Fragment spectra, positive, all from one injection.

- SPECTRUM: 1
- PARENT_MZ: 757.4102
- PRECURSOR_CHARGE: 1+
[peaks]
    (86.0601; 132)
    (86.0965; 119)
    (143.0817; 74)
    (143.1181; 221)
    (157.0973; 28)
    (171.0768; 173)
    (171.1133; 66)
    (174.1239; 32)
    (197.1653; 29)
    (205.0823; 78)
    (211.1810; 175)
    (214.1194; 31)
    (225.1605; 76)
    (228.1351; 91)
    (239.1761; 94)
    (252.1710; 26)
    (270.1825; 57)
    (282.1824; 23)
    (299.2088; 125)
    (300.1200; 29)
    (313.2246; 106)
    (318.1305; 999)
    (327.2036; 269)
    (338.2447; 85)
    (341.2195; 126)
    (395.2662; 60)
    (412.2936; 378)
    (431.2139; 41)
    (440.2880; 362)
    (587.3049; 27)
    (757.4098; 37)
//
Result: Low-mass fragments fit 171.1133 C8H15N2O2+, 171.0768 C7H11N2O3+, 143.1181 C7H15N2O+, 143.0817 C6H11N2O2+, 86.0965 C5H12N+, 86.0601 C4H8NO+. Elutes at 234 s.

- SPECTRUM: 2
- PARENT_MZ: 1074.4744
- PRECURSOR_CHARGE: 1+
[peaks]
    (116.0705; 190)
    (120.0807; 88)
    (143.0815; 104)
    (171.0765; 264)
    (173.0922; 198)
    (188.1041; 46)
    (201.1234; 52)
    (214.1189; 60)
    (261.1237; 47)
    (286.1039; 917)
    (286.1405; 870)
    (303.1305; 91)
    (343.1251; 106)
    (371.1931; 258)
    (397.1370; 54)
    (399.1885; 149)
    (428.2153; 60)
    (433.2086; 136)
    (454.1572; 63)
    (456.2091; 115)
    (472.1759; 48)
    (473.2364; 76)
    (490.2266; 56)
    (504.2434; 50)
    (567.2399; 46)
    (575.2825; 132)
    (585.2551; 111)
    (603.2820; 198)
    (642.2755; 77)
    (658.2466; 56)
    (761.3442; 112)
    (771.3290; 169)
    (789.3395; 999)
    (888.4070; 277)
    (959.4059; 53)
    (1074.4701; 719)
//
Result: Low-mass fragments fit 173.0922 C7H13N2O3+, 171.0765 C7H11N2O3+, 143.0815 C6H11N2O2+, 120.0807 C8H10N+, 116.0705 C5H10NO2+. Elutes at 235 s.

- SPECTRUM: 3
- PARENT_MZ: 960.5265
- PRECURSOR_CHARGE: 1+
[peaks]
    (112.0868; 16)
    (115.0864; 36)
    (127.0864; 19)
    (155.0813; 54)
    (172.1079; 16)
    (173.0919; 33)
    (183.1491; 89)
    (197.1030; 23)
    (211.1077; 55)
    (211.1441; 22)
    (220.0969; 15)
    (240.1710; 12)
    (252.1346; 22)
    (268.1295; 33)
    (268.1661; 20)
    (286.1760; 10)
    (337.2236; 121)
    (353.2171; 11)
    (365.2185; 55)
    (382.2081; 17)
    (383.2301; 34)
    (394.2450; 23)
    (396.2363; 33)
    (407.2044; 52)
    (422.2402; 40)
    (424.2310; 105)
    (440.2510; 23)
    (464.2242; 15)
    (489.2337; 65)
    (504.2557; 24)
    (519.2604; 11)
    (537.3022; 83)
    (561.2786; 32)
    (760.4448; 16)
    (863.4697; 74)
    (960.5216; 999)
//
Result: Low-mass fragments fit 173.0919 C7H13N2O3+, 172.1079 C7H14N3O2+, 115.0864 C5H11N2O+, 112.0868 C5H10N3+. Elutes at 235 s.

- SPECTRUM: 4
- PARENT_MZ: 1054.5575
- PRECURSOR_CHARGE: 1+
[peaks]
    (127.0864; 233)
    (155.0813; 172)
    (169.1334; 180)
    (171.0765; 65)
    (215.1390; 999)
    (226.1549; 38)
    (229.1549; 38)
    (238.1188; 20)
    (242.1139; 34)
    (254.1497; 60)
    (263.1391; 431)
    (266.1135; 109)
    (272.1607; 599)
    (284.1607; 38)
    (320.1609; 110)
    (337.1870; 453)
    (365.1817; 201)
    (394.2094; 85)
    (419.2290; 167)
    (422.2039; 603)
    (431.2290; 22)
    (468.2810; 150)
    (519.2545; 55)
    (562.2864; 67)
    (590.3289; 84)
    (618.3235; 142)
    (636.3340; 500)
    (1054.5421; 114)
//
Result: Low-mass fragments fit 171.0765 C7H11N2O3+. Elutes at 235 s.

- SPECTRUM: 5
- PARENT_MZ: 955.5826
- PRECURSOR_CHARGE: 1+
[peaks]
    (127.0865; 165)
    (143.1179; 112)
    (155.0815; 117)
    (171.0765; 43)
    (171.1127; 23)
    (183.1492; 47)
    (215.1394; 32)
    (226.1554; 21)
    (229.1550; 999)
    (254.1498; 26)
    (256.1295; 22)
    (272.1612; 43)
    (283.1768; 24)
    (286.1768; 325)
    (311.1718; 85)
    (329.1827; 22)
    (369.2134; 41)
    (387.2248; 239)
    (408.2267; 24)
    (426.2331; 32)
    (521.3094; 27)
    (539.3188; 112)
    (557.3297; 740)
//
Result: Low-mass fragments fit 143.1179 C7H15N2O+. Elutes at 235 s.

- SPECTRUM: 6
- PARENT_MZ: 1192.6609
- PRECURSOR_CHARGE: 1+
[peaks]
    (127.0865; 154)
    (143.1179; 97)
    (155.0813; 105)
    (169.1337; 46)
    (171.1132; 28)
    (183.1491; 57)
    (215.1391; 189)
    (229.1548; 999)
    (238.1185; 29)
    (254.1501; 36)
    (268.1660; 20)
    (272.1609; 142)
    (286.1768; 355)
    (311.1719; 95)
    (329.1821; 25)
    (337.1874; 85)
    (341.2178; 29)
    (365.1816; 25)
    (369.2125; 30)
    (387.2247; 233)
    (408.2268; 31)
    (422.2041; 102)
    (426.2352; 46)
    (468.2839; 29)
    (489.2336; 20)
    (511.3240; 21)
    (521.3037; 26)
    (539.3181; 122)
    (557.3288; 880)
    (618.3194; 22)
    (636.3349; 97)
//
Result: Low-mass fragments fit 143.1179 C7H15N2O+. Elutes at 236 s.

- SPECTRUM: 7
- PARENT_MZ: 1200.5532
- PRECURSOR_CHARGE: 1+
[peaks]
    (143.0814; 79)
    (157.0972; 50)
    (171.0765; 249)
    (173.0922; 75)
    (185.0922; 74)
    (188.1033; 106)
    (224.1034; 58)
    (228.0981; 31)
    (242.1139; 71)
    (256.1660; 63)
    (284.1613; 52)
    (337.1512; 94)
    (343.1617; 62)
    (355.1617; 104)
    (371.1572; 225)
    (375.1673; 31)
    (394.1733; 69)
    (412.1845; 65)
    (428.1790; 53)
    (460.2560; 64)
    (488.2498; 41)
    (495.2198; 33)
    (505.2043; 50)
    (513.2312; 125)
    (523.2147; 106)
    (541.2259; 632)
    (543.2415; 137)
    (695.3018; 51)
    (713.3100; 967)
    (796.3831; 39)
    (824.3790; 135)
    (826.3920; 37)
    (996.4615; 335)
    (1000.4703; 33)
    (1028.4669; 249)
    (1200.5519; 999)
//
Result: Low-mass fragments fit 173.0922 C7H13N2O3+, 171.0765 C7H11N2O3+, 157.0972 C7H13N2O2+, 143.0814 C6H11N2O2+. Elutes at 237 s.

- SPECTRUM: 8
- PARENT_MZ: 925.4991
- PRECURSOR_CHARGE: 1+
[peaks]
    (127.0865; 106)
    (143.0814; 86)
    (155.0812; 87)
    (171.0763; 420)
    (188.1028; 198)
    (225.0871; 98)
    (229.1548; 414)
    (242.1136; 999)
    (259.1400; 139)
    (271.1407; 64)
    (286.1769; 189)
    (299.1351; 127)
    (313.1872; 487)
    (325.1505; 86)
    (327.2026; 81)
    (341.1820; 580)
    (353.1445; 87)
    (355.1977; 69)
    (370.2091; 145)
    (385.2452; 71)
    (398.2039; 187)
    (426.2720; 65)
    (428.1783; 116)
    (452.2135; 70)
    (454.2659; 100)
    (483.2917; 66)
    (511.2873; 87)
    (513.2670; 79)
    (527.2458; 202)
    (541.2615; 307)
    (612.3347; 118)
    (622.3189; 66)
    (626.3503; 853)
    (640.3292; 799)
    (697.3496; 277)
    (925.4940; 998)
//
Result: Low-mass fragments fit 171.0763 C7H11N2O3+, 143.0814 C6H11N2O2+. Elutes at 237 s.

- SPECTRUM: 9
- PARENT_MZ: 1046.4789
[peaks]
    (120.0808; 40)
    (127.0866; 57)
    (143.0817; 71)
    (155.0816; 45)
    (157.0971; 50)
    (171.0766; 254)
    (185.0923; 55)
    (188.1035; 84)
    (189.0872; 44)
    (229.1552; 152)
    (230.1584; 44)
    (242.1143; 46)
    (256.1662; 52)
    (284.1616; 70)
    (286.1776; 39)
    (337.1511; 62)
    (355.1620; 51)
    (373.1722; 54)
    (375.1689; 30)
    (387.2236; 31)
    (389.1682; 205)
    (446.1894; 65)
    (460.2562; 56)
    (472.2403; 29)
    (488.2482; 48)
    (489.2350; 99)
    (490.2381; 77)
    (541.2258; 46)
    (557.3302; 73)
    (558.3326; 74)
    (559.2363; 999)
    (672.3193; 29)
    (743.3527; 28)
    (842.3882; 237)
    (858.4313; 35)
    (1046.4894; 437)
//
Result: Low-mass fragments fit 171.0766 C7H11N2O3+, 157.0971 C7H13N2O2+, 143.0817 C6H11N2O2+. Elutes at 238 s.

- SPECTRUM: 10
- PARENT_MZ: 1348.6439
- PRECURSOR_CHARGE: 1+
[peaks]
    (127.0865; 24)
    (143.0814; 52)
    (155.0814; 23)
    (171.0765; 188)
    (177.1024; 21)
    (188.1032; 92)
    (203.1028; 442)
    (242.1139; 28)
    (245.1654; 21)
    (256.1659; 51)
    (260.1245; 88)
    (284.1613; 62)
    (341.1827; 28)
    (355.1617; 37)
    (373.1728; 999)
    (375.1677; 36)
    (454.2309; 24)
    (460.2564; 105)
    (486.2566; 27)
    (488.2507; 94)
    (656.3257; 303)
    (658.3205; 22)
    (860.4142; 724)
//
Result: Low-mass fragments fit 171.0765 C7H11N2O3+, 143.0814 C6H11N2O2+. Elutes at 238 s.

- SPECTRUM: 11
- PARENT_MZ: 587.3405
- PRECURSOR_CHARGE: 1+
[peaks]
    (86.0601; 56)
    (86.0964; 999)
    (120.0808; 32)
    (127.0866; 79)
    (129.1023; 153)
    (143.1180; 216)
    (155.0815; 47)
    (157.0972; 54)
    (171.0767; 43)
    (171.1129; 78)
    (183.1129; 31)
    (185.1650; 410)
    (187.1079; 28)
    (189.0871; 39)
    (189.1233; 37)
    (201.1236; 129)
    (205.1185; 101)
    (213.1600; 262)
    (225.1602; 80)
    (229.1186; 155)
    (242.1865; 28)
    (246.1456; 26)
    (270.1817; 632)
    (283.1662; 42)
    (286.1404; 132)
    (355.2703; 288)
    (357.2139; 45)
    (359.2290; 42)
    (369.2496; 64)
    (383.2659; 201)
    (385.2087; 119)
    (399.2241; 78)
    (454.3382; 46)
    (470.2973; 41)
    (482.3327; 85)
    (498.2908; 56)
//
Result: Best ion formula, uncertain: C26H47N6O9+. Confidence 0.83. Elutes at 238 s.
Candidates for C26H46N6O9 [M+H]+, with the chance of each: CCC(C)C(NC(=O)C(N)CC(C)C)C(=O)NC(C)C(=O)NC(CCC(=O)O)C(=O)NC(C)C(=O)NC(C)C(=O)O, p=0.05 | CCC(C)C(NC(=O)C(NC(=O)CN)C(C)C)C(=O)NC(C)C(=O)NC(C(=O)NC(CCC(=O)O)C(=O)O)C(C)C (in silico), p=0.04 | CCCC(NC(=O)CNC(=O)C(N)C(C)CC)C(=O)NC(CC(C)C)C(=O)NC(CCC(=O)O)C(=O)NCC(=O)O (in silico), p=0.03 | not listed, p=0.88
Peak formulas, by exact mass: 86.0601 = C4H8NO+ | 86.0964 = C5H12N+ | 129.1023 = C6H13N2O+ | 143.1180 = C7H15N2O+ | 157.0972 = C7H13N2O2+ | 171.0767 = C7H11N2O3+ | 171.1129 = C8H15N2O2+ | 185.1650 = C10H21N2O+ | 201.1236 = C9H17N2O3+ | 205.1185 = C8H17N2O4+ | 213.1600 = C11H21N2O2+ | 225.1602 = C12H21N2O2+ | 229.1186 = C10H17N2O4+ | 270.1817 = C13H24N3O3+ | 286.1404 = C12H20N3O5+ | 355.2703 = C18H35N4O3+ | 357.2139 = C16H29N4O5+ | 359.2290 = C16H31N4O5+ | 385.2087 = C17H29N4O6+ | 399.2241 = C18H31N4O6+ | 454.3382 = C23H44N5O4+ | 470.2973 = C22H40N5O6+ | 482.3327 = C24H44N5O5+ | 498.2908 = C23H40N5O7+ (loss of C3H7NO2)

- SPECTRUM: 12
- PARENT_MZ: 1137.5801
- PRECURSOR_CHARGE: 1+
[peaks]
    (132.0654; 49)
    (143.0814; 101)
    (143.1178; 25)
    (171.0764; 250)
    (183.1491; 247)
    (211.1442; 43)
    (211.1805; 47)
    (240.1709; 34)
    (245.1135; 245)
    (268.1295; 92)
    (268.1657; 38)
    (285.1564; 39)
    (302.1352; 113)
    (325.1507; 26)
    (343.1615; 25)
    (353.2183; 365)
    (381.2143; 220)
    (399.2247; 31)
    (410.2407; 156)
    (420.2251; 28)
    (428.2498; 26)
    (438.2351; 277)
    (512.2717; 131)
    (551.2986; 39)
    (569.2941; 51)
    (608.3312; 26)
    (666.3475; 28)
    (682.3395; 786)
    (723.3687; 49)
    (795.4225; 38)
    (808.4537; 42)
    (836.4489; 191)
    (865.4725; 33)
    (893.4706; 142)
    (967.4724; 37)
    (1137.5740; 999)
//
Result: Low-mass fragments fit 171.0764 C7H11N2O3+, 143.0814 C6H11N2O2+, 132.0654 C5H10NO3+. Elutes at 238 s.

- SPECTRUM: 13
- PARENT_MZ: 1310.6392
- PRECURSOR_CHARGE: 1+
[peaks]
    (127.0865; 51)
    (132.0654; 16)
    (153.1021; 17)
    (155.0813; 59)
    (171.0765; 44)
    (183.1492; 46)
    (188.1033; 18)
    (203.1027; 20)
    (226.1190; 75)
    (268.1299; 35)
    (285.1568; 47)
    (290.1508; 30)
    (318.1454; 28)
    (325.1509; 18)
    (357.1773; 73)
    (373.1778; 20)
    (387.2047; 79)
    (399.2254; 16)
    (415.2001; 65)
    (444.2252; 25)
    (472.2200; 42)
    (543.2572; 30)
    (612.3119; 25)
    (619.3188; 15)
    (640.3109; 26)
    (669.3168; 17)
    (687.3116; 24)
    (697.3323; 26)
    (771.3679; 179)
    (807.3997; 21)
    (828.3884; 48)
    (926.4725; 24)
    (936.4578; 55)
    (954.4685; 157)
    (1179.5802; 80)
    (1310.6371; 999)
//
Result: Low-mass fragments fit 171.0765 C7H11N2O3+, 153.1021 C8H13N2O+, 132.0654 C5H10NO3+. Elutes at 239 s.

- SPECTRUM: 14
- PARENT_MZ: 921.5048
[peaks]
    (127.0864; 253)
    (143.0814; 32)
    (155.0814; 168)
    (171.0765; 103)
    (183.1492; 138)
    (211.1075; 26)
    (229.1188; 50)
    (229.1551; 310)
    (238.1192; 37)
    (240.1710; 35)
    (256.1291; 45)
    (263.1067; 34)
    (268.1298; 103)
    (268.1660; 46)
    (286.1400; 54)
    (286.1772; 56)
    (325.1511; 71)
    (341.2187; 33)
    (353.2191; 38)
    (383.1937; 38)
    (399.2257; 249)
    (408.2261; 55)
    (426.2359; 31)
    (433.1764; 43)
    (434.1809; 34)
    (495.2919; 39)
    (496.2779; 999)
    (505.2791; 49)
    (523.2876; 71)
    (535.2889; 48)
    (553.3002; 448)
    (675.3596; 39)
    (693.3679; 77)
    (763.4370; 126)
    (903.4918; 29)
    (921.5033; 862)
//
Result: Low-mass fragments fit 171.0765 C7H11N2O3+. Elutes at 240 s.

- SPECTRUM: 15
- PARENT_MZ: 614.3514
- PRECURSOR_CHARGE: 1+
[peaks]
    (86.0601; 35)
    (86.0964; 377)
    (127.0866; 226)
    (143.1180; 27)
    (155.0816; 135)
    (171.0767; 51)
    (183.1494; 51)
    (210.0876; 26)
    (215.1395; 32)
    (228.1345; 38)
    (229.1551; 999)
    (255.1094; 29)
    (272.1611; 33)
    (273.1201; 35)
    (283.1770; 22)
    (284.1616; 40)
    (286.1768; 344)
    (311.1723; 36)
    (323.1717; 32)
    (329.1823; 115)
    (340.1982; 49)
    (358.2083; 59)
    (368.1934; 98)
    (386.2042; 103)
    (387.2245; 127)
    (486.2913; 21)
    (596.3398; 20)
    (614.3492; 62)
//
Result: Best ion formula, uncertain: C27H48N7O9+. This scan alone may not settle the call. Confidence 0.75. Elutes at 240 s.
Peak formulas, by exact mass: 86.0964 = C5H12N+ | 171.0767 = C7H11N2O3+ | 183.1494 = C10H19N2O+ | 229.1551 = C11H21N2O3+ | 329.1823 = C14H25N4O5+ | 386.2042 = C16H28N5O6+ | 387.2245 = C17H31N4O6+ | 614.3492 = precursor

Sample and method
Species: Burkholderia
MS platform: Orbitrap ID-X
Extract: XAD resin
Medium: 2S4G
Method: Orbitrap ID-X LC-MS/MS
Data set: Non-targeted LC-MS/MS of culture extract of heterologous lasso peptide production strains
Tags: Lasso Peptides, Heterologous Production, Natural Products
